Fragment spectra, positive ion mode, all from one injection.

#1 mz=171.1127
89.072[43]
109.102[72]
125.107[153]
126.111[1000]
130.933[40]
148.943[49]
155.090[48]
Composition C8H15N2O2+; not identified further. Much of the strong signal is not assigned to this ion. Eluted at 8.4 min. CE 35.

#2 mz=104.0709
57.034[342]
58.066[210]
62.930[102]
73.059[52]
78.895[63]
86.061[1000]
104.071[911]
[M+H]+ of C4H9NO2, probably 3-aminoisobutanoic acid, CC(CN)C(=O)O. (p = 0.79). Eluted at 8.4 min. CE 35.
Peaks: 57.034: C3H5O+ loss of CH5NO; 58.066: C3H8N+ loss of CH2O2; 86.061: C4H8NO+ loss of H2O; 104.071: C4H10NO2+ (precursor)
Candidates for C4H9NO2 [M+H]+, with the chance of each: 3-aminoisobutanoic acid, CC(CN)C(=O)O: 0.79; other: 0.21

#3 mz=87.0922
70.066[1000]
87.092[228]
C4H11N2+; most likely C4H10N2 as [M+H]+. No structure assigned. (p = 0.85). Eluted at 8.4 min. CE 35.
Peaks: 70.066: C4H8N+ loss of NH3; 87.092: C4H11N2+ (precursor)
Candidates for C4H10N2 [M+H]+, with the chance of each: 2-methylprop-1-ene-1,1-diamine, CC(C)=C(N)N: 0.11; 1-imino-2-methylpropan-2-amine, CC(C)(N)C=N: 0.04; but-3-ene-1,1-diamine, C=CCC(N)N: 0.04; 2-(methylideneamino)propan-2-amine, C=NC(C)(C)N: 0.04; pyrrolidin-3-amine, NC1CCNC1: 0.03; other: 0.74

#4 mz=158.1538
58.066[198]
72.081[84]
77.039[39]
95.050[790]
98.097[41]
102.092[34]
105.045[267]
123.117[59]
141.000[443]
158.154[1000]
Ion formula probably C9H20NO+. This spectrum alone may not be enough to confirm it. Much of the strong signal is not assigned to this ion. Eluted at 8.4 min. CE 35.

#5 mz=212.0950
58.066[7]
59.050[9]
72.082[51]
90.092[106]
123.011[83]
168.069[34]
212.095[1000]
Composition C7H18NO4S+; not identified further. Likely class: Organic sulfonic acids and derivatives. (p = 1.00). Eluted at 8.4 min. CE 35.
Peaks: 58.066: C3H8N+; 59.050: C3H7O+; 72.082: C4H10N+; 90.092: C4H12NO+; 123.011: C3H7O3S+ loss of C4H11NO; 168.069: C5H14NO3S+ loss of C2H4O; 212.095: C7H18NO4S+ (precursor)
Candidates for C7H17NO4S [M+H]+, with the chance of each: C[N+](C)(CCO)CCCS(=O)(=O)[O-]: 0.30; other: 0.70

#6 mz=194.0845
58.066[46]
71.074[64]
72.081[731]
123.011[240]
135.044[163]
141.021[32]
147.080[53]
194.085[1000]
Ion formula probably C7H16NO3S+. (p = 0.77). Eluted at 8.5 min. CE 35.
Peaks: 58.066: C3H8N+; 72.081: C4H10N+; 123.011: C3H7O3S+ loss of C4H9N; 194.085: C7H16NO3S+ (precursor)

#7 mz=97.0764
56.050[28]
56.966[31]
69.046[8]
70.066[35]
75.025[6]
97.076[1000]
Ion formula probably C5H9N2+. (p = 0.71). Eluted at 8.5 min. CE 35.
Peaks: 56.050: C3H6N+ loss of C2H3N; 69.046: C3H5N2+ loss of C2H4; 70.066: C4H8N+ loss of HCN; 97.076: C5H9N2+ (precursor)

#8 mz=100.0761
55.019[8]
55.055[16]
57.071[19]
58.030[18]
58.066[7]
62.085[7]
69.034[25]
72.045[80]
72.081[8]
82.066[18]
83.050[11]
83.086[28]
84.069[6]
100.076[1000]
C5H10NO+; most likely C5H9NO as [M+H]+. No structure assigned. (p = 0.87). Eluted at 8.5 min. CE 35.
Peaks: 55.019: C3H3O+ loss of C2H7N; 55.055: C4H7+ loss of CH3NO; 57.071: C4H9+ loss of HNCO; 58.030: C2H4NO+ loss of C3H6; 58.066: C3H8N+ loss of C2H2O; 69.034: C4H5O+ loss of CH5N; 72.045: C3H6NO+ loss of C2H4; 72.081: C4H10N+ loss of CO; 82.066: C5H8N+ loss of H2O; 83.050: C5H7O+ loss of NH3; 100.076: C5H10NO+ (precursor)
Candidates for C5H9NO [M+H]+, with the chance of each: Butyl isocyanate, CCCCN=C=O: 0.17; 4-ethylazetidin-2-one, CCC1CC(=O)N1: 0.07; other: 0.76

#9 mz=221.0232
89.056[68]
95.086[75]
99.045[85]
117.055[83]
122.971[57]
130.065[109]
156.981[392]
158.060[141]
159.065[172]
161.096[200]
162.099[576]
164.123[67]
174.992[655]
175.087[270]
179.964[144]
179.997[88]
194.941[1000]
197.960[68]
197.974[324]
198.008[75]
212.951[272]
Likely inorganic or metal-containing ion. This scan alone may not settle the call. (p = 0.78). Eluted at 8.5 min. CE 35.

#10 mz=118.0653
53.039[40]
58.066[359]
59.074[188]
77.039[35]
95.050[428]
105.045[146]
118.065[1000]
Composition C8H8N+; not identified further. Eluted at 8.5 min. CE 35.

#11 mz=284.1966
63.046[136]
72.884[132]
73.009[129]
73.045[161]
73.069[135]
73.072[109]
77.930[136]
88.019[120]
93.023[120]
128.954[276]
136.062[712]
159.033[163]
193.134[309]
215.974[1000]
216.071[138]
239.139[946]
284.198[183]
Ion formula probably C14H26N3O3+. This scan alone may not settle the call. Eluted at 8.5 min. CE 35.

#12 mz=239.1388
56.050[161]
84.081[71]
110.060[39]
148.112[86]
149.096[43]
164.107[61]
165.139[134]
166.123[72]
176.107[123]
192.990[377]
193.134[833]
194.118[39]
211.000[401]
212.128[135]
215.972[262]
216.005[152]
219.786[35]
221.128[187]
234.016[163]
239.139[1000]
Ion formula probably C12H19N2O3+. (p = 0.71). Eluted at 8.6 min. CE 35.
Peaks: 56.050: C3H6N+; 84.081: C5H10N+; 110.060: C6H8NO+; 148.112: C10H14N+ loss of C2H5NO3; 149.096: C10H13O+ loss of C2H6N2O2; 164.107: C10H14NO+ loss of C2H5NO2; 165.139: C10H17N2+ loss of C2H2O3; 166.123: C10H16NO+ loss of C2H3NO2; 176.107: C11H14NO+ loss of CH5NO2; 193.134: C11H17N2O+ loss of CH2O2; 194.118: C11H16NO2+ loss of CH3NO; 212.128: C11H18NO3+ loss of HCN; 221.128: C12H17N2O2+ loss of H2O; 239.139: C12H19N2O3+ (precursor)

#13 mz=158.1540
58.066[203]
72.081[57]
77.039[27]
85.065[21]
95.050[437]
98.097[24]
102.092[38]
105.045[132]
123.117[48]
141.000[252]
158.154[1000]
Ion formula probably C9H20NO+. This spectrum alone may not be enough to confirm it. Eluted at 8.6 min. CE 35.

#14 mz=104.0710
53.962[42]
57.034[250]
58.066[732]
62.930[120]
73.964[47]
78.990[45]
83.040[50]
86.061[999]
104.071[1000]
[M+H]+ of C4H9NO2, probably 3-aminoisobutanoic acid, CC(CN)C(=O)O. (p = 0.78). Eluted at 8.6 min. CE 35.
Peaks: 57.034: C3H5O+ loss of CH5NO; 58.066: C3H8N+ loss of CH2O2; 86.061: C4H8NO+ loss of H2O; 104.071: C4H10NO2+ (precursor)
Candidates for C4H9NO2 [M+H]+, with the chance of each: 3-aminoisobutanoic acid, CC(CN)C(=O)O: 0.78; other: 0.22

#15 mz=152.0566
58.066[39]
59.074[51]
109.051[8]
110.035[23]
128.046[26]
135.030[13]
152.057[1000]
Mass differences fit NH3 to 135.030, HNCO to 109.051. Fragments with one fitting formula: 135.030 C5H3N4O+, 110.035 C4H4N3O+, 109.051 C4H5N4+. Eluted at 8.6 min. CE 35.

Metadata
Acquired on: Q Exactive
Material: marine particulate matter on filter
Latitude and longitude as deposited: 48.15 N, 123.01 W
Dose: 90 nM
Setting: Puget Sound seawater, 8 m depth, summer
Method: HILIC positive mode DDA
Time: 6 hours
Treatment: 13C7,15N-labelled homarine
Title: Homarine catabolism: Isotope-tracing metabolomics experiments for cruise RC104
